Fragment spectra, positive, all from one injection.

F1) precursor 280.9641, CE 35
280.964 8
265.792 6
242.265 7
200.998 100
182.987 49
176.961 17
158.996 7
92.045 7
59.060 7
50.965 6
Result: Precursor loses HPO3 to 200.998, H3PO4 to 182.987. Fragments with one fitting formula: 59.060 C2H7N2+. Ranked ion formulas (unconfirmed): C4H11O8P2S+ (64% of fragment height). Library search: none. Retention time: 12.8 min.

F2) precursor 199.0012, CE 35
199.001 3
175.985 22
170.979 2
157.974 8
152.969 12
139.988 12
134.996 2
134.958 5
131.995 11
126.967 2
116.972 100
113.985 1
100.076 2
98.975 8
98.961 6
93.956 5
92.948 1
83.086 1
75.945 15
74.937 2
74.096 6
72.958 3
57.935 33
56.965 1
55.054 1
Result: Likely inorganic or metal-containing ion. Confidence 0.80. Retention time: 12.8 min.

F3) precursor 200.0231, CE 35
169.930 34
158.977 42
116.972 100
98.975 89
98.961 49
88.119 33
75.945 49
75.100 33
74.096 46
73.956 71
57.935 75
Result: Likely inorganic or metal-containing ion. Confidence 0.80. Retention time: 12.8 min.

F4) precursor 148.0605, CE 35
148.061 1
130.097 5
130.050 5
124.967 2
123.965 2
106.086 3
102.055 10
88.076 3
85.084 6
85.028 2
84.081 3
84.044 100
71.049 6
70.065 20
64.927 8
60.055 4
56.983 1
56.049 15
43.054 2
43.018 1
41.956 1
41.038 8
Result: Likely glutamic acid, NC(CCC(=O)O)C(=O)O (C5H9NO4, [M+H]+). Class: Carboxylic acids and derivatives. Confidence 0.89. Retention time: 12.8 min.
Possible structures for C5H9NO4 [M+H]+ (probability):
- glutamic acid, NC(CCC(=O)O)C(=O)O, p=0.89
- something else, p=0.11
Peak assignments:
- 148.061 precursor
- 130.050 C5H8NO3+ loss of H2O
- 102.055 C4H8NO2+ loss of CH2O2
- 84.044 C4H6NO+ loss of CH2O2 + H2O
- 71.049 C4H7O+ loss of CH3NO3
- 70.065 C4H8N+ loss of CH2O4
- 56.049 C3H6N+ loss of C2H4O4
- 41.038 C3H5+

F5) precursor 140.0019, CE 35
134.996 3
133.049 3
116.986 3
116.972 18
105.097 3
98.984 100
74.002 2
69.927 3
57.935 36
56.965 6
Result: Likely inorganic or metal-containing ion. Confidence 0.80. Retention time: 12.8 min.

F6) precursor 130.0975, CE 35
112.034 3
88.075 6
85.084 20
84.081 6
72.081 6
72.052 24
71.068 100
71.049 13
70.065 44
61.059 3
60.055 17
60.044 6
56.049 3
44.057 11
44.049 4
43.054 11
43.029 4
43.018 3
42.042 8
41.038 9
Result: Ion formula probably C5H12N3O+. Possibly formed in the source. Some main peaks are unassigned, so the spectrum may be mixed. Retention time: 12.8 min.

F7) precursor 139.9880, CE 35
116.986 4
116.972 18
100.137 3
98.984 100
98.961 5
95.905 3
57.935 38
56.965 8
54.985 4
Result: Likely inorganic or metal-containing ion. Confidence 0.80. The spectrum may be mixed. Retention time: 12.8 min.

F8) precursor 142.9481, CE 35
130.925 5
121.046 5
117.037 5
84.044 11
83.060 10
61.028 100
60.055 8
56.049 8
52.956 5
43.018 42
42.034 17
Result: Formula: undetermined. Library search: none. Retention time: 12.8 min.

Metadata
Sample origin: Homo sapiens
Instrument: Thermo Orbitrap Fusion Lumos Tribrid
Health: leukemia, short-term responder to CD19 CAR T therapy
Material: CAR-T cells
Method: HILIC positive mode
Treatment: rapamycin (mTOR inhibitor)
Sample: outcome: Short term responders
Dataset: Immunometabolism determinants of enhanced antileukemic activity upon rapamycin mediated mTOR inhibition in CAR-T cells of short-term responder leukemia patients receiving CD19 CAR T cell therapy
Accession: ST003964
